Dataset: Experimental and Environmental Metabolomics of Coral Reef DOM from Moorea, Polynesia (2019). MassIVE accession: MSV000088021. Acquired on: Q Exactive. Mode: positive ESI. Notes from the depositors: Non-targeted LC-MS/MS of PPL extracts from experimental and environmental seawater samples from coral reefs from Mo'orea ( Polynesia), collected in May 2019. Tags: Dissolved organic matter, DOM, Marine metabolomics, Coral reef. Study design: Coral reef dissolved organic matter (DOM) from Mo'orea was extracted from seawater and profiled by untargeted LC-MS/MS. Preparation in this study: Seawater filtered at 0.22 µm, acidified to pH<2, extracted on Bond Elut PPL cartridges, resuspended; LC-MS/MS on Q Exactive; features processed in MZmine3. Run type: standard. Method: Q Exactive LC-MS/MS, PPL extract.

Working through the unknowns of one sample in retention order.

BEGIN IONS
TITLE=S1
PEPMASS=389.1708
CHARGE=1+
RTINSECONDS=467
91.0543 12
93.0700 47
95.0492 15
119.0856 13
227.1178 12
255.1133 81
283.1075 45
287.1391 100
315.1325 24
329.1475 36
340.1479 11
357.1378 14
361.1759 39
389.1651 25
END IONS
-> Ion C20H25N2O6+, likely [M+H]+ of C20H24N2O6; structure open. Confidence 0.86.
Assigned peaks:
m/z 361.1759 C19H25N2O5+ (CO lost)
m/z 287.1391 C16H19N2O3+
m/z 283.1075 C16H15N2O3+
m/z 255.1133 C15H15N2O2+
m/z 227.1178 C14H15N2O+
m/z 119.0856 C9H11+
m/z 95.0492 C6H7O+
m/z 93.0700 C7H9+
m/z 91.0543 C7H7+

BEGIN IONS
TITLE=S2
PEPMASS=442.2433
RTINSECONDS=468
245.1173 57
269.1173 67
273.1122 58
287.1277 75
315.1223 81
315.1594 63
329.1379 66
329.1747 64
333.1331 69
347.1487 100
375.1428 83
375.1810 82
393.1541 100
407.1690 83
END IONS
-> Ion C22H36NO8+, likely [M+NH4]+ of C22H32O8; structure open. Confidence 0.95.
Assigned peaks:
m/z 375.1810 C21H27O6+ (CH9NO2 lost)
m/z 347.1487 C19H23O6+ (C3H13NO2 lost)
m/z 329.1747 C20H25O4+
m/z 329.1379 C19H21O5+
m/z 315.1594 C19H23O4+

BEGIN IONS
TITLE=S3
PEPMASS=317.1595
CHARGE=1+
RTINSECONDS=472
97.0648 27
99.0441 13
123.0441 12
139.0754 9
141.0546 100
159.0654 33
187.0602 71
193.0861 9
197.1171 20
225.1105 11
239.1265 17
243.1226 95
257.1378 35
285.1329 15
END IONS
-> Ion C15H25O7+, likely [M+H]+ of C15H24O7; structure open. Confidence 0.89.
Assigned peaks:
m/z 285.1329 C14H21O6+ (CH4O lost)
m/z 257.1378 C13H21O5+ (C2H4O2 lost)
m/z 243.1226 C12H19O5+ (C3H6O2 lost)
m/z 197.1171 C11H17O3+
m/z 187.0602 C8H11O5+
m/z 159.0654 C7H11O4+
m/z 141.0546 C7H9O3+
m/z 139.0754 C8H11O2+
m/z 123.0441 C7H7O2+
m/z 99.0441 C5H7O2+
m/z 97.0648 C6H9O+

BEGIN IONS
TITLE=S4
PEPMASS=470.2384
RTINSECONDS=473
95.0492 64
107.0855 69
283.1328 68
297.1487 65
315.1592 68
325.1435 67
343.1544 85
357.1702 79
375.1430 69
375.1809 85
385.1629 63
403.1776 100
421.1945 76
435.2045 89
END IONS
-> Ion C23H36NO9+, likely [M+NH4]+ of C23H32O9; structure open. Confidence 0.94.
Assigned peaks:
m/z 375.1809 C21H27O6+ (C2H9NO3 lost)
m/z 375.1430 C20H23O7+ (C3H13NO2 lost)
m/z 357.1702 C21H25O5+
m/z 343.1544 C20H23O5+
m/z 325.1435 C20H21O4+
m/z 107.0855 C8H11+
m/z 95.0492 C6H7O+

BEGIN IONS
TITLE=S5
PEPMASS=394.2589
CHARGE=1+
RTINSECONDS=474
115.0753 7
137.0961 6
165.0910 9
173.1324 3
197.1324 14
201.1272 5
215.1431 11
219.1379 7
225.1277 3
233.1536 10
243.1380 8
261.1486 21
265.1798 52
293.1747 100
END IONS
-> Ion C22H36NO5+, likely [M+NH4]+ of C22H32O5; structure open. This scan alone may not settle the call. Confidence 0.85.
Structure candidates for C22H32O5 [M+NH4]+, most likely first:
CCOC(=O)C1(C)CCCC2(C)C1CCC13CC(C)(CCC12)C(=O)OC3=O 0.07
CCOC1C=C(CCC2(C)C(C)CCC3(C)C(C(=O)O)=CCCC32)C(=O)O1 0.06
other 0.87
Assigned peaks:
m/z 293.1747 C17H25O4+
m/z 265.1798 C16H25O3+
m/z 261.1486 C16H21O3+
m/z 233.1536 C15H21O2+
m/z 219.1379 C14H19O2+
m/z 215.1431 C15H19O+
m/z 201.1272 C14H17O+
m/z 197.1324 C15H17+
m/z 165.0910 C10H13O2+
m/z 137.0961 C9H13O+
m/z 115.0753 C6H11O2+

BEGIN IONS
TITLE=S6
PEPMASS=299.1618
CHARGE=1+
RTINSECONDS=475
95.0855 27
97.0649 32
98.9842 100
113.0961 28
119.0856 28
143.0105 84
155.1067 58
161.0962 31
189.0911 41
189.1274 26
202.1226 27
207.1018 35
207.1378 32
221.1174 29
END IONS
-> Ion C12H28O6P+, likely [M+H]+ of C12H27O6P; structure open. This scan alone may not settle the call. Confidence 0.87.
Assigned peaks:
m/z 161.0962 C11H13O+
m/z 155.1067 C9H15O2+
m/z 143.0105 C2H8O5P+
m/z 119.0856 C9H11+
m/z 113.0961 C7H13O+
m/z 98.9842 H4O4P+
m/z 97.0649 C6H9O+
m/z 95.0855 C7H11+

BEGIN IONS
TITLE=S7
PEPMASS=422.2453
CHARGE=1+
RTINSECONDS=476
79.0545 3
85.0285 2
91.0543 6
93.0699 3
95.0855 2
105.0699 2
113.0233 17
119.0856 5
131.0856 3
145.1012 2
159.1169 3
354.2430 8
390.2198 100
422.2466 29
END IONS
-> Ion C24H37ClNO3+, likely [M+H]+ of C24H36ClNO3; structure open. Confidence 0.70.
Assigned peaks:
m/z 422.2466 precursor
m/z 390.2198 C23H33ClNO2+ (CH4O lost)
m/z 354.2430 C23H32NO2+ (CH5ClO lost)
m/z 119.0856 C9H11+
m/z 113.0233 C5H5O3+
m/z 91.0543 C7H7+

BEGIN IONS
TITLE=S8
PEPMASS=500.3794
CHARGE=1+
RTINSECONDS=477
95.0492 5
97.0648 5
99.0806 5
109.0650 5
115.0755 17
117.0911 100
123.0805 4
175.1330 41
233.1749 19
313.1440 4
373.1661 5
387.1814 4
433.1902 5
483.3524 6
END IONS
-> Likely PPG (8), CC(O)COC(C)COC(C)COC(C)COC(C)COC(C)COC(C)COC(C)CO (C24H50O9, [M+NH4]+). Class: Organooxygen compounds. Confidence 0.73.
Structure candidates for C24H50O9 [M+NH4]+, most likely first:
PPG (8), CC(O)COC(C)COC(C)COC(C)COC(C)COC(C)COC(C)COC(C)CO 0.73
OCCCOCCCOCCCOCCCOCCCOCCCOCCCOCCCO 0.05
CC(O)COC(C)COC(C)COC(C)COCC(C)OCC(C)OCC(C)OCC(C)O 0.04
other 0.18
Assigned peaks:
m/z 483.3524 C24H51O9+ (NH3 lost)
m/z 233.1749 C12H25O4+
m/z 175.1330 C9H19O3+
m/z 123.0805 C8H11O+
m/z 117.0911 C6H13O2+
m/z 115.0755 C6H11O2+
m/z 109.0650 C7H9O+
m/z 99.0806 C6H11O+
m/z 97.0648 C6H9O+
m/z 95.0492 C6H7O+
